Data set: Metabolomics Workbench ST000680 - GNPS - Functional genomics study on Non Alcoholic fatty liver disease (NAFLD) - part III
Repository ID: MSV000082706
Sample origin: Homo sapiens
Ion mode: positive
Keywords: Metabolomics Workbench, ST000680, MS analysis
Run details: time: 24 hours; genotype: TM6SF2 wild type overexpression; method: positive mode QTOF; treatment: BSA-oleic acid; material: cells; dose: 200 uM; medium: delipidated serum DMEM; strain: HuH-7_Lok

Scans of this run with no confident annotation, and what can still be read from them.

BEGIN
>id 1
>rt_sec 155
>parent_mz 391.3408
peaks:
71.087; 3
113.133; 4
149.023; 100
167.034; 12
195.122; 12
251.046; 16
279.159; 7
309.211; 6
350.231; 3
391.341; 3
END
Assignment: Ion formula C22H47O5+; adduct and structure open. Another ion of the same compound would help confirm this.

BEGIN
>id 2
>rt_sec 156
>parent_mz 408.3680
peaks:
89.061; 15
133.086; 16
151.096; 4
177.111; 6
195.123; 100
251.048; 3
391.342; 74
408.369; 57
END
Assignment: Tentatively 2-[2-[2-(2-tetradecoxyethoxy)ethoxy]ethoxy]ethanol, CCCCCCCCCCCCCCOCCOCCOCCOCCO or a related isomer (C22H46O5, [M+NH4]+). Likely class: Organooxygen compounds. Confidence 0.51.
Fragment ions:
195.123: C8H19O5+
391.342: C22H47O5+ (NH3 lost)
408.369: C22H50NO5+ (precursor)
Chance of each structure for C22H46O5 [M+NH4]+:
51% 2-[2-[2-(2-tetradecoxyethoxy)ethoxy]ethoxy]ethanol, CCCCCCCCCCCCCCOCCOCCOCCOCCO
49% none of these

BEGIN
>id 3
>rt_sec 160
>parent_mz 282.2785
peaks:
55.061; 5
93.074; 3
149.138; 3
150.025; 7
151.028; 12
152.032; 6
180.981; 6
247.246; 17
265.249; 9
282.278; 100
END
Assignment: Ion formula probably C18H36NO+.

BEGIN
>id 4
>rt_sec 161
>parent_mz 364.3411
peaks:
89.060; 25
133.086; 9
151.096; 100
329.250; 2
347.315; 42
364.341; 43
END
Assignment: [M+NH4]+ of C20H42O4; probably 2-[2-(2-tetradecoxyethoxy)ethoxy]ethanol, CCCCCCCCCCCCCCOCCOCCOCCO or a near isomer. Likely class: Organooxygen compounds. Confidence 0.72.
Fragment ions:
151.096: C6H15O4+
347.315: C20H43O4+ (NH3 lost)
364.341: C20H46NO4+ (precursor)
Chance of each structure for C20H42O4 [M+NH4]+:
72% 2-[2-(2-tetradecoxyethoxy)ethoxy]ethanol, CCCCCCCCCCCCCCOCCOCCOCCO
28% none of these

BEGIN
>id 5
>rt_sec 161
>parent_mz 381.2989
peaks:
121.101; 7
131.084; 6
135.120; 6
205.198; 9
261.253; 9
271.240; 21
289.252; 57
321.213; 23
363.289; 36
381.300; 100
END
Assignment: Likely formula C23H40O4 ([M+H]+, ion C23H41O4+). Confidence 0.78.
Fragment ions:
121.101: C9H13+
271.240: C20H31+
289.252: C20H33O+ (C3H8O3 lost)
363.289: C23H39O3+ (H2O lost)
381.300: C23H41O4+ (precursor)

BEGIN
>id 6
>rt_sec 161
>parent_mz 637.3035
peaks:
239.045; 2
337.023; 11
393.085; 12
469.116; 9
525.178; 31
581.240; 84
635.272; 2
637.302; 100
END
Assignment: Ion formula probably C33H51O8P2+. Another ion of the same compound would help confirm this. Confidence 0.73.
Fragment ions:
337.023: C11H15O8P2+
393.085: C15H23O8P2+
469.116: C21H27O8P2+
525.178: C25H35O8P2+
581.240: C29H43O8P2+ (C4H8 lost)
637.302: C33H51O8P2+ (precursor)

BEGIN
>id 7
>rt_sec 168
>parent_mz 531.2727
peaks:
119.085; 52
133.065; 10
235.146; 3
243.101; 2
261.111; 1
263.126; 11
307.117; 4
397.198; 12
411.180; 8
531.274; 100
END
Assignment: By mass alone: 119.085 C9H11+. Candidate ion formulas, none certain: C29H40KN4O3+, score 0.42. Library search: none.

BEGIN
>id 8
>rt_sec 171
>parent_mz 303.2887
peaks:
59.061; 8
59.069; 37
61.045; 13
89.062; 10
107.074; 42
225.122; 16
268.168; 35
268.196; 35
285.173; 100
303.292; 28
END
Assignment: Ion formula C18H39O3+; adduct and structure open. Another ion of the same compound would help confirm this.

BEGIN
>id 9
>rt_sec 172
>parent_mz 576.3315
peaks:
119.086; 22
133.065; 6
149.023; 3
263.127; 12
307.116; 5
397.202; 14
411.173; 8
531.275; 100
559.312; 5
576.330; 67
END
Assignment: Neutral losses: C2H7N to 531.275. By mass alone: 119.086 C9H11+. No confident formula. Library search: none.

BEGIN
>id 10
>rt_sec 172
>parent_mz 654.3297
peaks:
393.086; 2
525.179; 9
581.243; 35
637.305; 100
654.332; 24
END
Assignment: Tentatively CC(C)(C)c1ccc(OP2(=O)OCC3(CO2)COP(=O)(Oc2ccc(C(C)(C)C)cc2C(C)(C)C)OC3)c(C(C)(C)C)c1 (C33H50O8P2, [M+NH4]+). Confidence 0.63.
Fragment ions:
525.179: C25H35O8P2+
581.243: C29H43O8P2+ (C4H11N lost)
637.305: C33H51O8P2+ (NH3 lost)
654.332: C33H54NO8P2+ (precursor)
Chance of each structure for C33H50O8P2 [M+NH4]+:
63% CC(C)(C)c1ccc(OP2(=O)OCC3(CO2)COP(=O)(Oc2ccc(C(C)(C)C)cc2C(C)(C)C)OC3)c(C(C)(C)C)c1
37% none of these

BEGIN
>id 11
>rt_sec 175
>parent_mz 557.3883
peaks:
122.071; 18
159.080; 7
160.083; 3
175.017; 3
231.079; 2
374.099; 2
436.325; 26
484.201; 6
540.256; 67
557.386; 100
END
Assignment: Likely formula C32H53N4O2S ([M]+, ion C32H53N4O2S+).

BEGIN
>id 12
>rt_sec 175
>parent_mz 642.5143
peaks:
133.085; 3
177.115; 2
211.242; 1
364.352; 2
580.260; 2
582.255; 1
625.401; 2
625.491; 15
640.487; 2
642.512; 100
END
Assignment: Ion formula probably C33H72NO10+. This spectrum alone may not be enough to confirm it. Confidence 0.57.
Fragment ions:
177.115: C11H15NO+•
211.242: C15H31+
625.491: C33H69O10+ (NH3 lost)
642.512: C33H72NO10+ (precursor)
Chance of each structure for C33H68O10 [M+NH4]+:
25% CCCCCCCCCCCCCCCOCCOCCOCCOCCOCCOCCOCCOCCOCCO
75% none of these

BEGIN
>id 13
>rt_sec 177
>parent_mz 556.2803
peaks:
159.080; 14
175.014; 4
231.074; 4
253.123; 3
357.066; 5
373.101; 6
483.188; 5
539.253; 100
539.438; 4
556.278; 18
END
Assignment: Neutral losses: NH3 to 539.253. Candidate ion formulas, none certain: C33H38N3O5+, score 0.18. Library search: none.

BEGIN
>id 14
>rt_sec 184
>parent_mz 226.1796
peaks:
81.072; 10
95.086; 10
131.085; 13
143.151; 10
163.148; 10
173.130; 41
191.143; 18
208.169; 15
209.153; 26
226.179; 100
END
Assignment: Ion formula C13H24NO2+; adduct and structure open. A better scan would help confirm this. Confidence 0.98.
Fragment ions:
95.086: C7H11+
131.085: C10H11+ (C3H13NO2 lost)
163.148: C12H19+ (CH5NO2 lost)
191.143: C13H19O+ (H2O + NH3 lost)
208.169: C13H22NO+ (H2O lost)
209.153: C13H21O2+ (NH3 lost)
226.179: C13H24NO2+ (precursor)

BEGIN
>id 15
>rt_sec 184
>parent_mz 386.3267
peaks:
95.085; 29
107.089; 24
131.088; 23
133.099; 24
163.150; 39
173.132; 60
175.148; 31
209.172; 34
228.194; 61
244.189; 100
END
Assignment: By mass alone: 173.132 C13H17+, 95.085 C7H11+. No confident formula. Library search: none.
